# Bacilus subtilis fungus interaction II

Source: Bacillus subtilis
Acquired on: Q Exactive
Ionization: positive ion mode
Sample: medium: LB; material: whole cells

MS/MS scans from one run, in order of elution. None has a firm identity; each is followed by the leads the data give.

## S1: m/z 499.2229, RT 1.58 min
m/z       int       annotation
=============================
435.2219  1.000     C19H32N4NaO6+ (loss of CH4OS)
499.2228  0.765     C20H36N4NaO7S+ (precursor)
322.1379  0.356     C13H21N3NaO5+ (loss of C7H15NO2S)
278.1114  0.326     C11H17N3NaO4+
110.0714  0.273     C5H8N3+
391.1957  0.195     C17H28N4NaO5+ (loss of C3H8O2S)
266.1245  0.181     C10H20NO7+
155.0934  0.149     C6H11N4O+
169.1336  0.133     C9H17N2O+
86.0967   0.120     C5H12N+
84.0809   0.109     C5H10N+
249.0992  0.091
296.1606  0.088     C14H22N3O4+
181.0594  0.084     C6H10N2NaO3+
129.1023  0.082     C6H13N2O+
386.1378  0.075     C16H24N3O6S+ (loss of C4H12NNaO)
231.1167  0.071
225.0860  0.070
Interpretation: Likely formula C20H36N4O7S ([M+Na]+, ion C20H36N4NaO7S+). Class: Polypeptides.

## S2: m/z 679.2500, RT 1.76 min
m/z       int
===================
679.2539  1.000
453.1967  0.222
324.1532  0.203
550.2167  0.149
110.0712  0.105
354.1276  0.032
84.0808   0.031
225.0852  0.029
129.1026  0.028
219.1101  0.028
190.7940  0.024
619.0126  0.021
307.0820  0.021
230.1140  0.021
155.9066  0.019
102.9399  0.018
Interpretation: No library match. Formula candidates: C27H43N4O14S+ (83% of fragment height). Fragments with one fitting formula: 129.1026 C6H13N2O+, 110.0712 C5H8N3+, 84.0808 C5H10N+.

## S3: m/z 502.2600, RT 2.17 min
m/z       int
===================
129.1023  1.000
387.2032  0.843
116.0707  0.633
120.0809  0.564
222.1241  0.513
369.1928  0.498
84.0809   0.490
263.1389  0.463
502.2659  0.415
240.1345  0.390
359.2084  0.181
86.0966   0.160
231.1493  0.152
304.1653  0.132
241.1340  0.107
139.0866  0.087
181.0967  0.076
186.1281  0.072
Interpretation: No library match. Formula: undetermined. Fragments with one fitting formula: 139.0866 C7H11N2O+, 129.1023 C6H13N2O+, 120.0809 C8H10N+, 116.0707 C5H10NO2+, 86.0966 C5H12N+, 84.0809 C5H10N+.

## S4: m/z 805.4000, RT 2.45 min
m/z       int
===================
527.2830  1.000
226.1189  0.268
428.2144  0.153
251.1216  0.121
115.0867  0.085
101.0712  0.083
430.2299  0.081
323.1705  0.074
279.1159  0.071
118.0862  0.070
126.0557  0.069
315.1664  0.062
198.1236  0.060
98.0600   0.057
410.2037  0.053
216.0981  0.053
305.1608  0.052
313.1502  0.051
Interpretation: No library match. Formula: undetermined. Fragments with one fitting formula: 126.0557 C6H8NO2+, 118.0862 C5H12NO2+, 115.0867 C5H11N2O+, 101.0712 C4H9N2O+, 98.0600 C5H8NO+.

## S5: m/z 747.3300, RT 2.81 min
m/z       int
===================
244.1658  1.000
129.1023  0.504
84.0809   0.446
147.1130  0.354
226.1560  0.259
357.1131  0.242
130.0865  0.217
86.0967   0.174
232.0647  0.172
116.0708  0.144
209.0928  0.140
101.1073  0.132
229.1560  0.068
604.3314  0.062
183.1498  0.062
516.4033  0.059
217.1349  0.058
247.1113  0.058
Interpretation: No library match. Formula candidates: C32H51N4O16+ (91% of fragment height). Fragments with one fitting formula: 147.1130 C6H15N2O2+, 130.0865 C6H12NO2+, 129.1023 C6H13N2O+, 116.0708 C5H10NO2+, 101.1073 C5H13N2+, 86.0967 C5H12N+, 84.0809 C5H10N+.

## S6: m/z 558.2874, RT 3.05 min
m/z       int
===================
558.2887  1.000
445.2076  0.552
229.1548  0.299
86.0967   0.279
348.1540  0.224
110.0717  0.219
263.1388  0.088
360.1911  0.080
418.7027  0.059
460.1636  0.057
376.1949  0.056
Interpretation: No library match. Formula: undetermined. Fragments with one fitting formula: 110.0717 C5H8N3+, 86.0967 C5H12N+.

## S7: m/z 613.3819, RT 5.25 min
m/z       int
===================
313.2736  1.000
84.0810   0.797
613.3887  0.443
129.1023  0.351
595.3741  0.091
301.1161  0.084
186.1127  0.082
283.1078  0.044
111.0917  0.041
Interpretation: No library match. Formula candidates: C33H54N2NaO7+ (91% of fragment height); C31H49N8O5+ (95% of fragment height). Fragments with one fitting formula: 129.1023 C6H13N2O+, 84.0810 C5H10N+.

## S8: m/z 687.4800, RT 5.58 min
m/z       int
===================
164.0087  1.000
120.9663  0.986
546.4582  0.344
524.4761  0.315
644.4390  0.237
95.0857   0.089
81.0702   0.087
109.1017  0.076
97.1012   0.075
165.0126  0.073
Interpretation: Best ion formula, uncertain: C35H70NNaO8P+. What was isolated is the M+1 isotope of that ion.

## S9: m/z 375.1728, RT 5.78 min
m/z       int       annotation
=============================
263.0471  1.000     C13H12O4P+ (loss of C8H16)
319.1095  0.725     C17H20O4P+ (loss of C4H8)
375.1720  0.447     C21H28O4P+ (precursor)
Interpretation: Best ion formula, uncertain: C21H28O4P+.
Chance of each structure for C21H27O4P [M+H]+: CC(C)(C)c1cc(CP2(=O)Oc3ccccc3O2)cc(C(C)(C)C)c1O, p=0.16 | CC(C)(C)c1ccc2c(c1)Cc1cc(C(C)(C)C)ccc1OP(=O)(O)O2, p=0.04 | none of these, p=0.80

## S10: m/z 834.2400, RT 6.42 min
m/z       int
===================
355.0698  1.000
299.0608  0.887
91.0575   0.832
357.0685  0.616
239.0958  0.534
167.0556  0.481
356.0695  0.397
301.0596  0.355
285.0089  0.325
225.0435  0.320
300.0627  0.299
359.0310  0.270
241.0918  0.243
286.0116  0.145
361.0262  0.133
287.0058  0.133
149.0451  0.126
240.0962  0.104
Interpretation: Reads as siloxane background ion.

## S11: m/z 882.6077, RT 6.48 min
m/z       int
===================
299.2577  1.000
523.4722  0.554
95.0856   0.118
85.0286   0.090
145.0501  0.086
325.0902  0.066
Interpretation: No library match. Formula: undetermined. Fragments with one fitting formula: 95.0856 C7H11+, 85.0286 C4H5O2+.

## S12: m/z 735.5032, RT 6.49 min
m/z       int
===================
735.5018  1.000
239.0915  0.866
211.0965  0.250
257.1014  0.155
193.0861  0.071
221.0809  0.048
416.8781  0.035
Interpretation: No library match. Formula candidates: C42H71O10+ (87% of fragment height); C40H72NaO10+ (87% of fragment height).

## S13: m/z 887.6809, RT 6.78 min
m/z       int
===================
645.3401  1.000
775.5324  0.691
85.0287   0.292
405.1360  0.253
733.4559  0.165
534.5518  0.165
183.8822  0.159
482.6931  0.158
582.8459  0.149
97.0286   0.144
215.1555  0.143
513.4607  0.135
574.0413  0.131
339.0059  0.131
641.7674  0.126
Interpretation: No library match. Formula: undetermined. Fragments with one fitting formula: 97.0286 C5H5O2+, 85.0287 C4H5O2+.
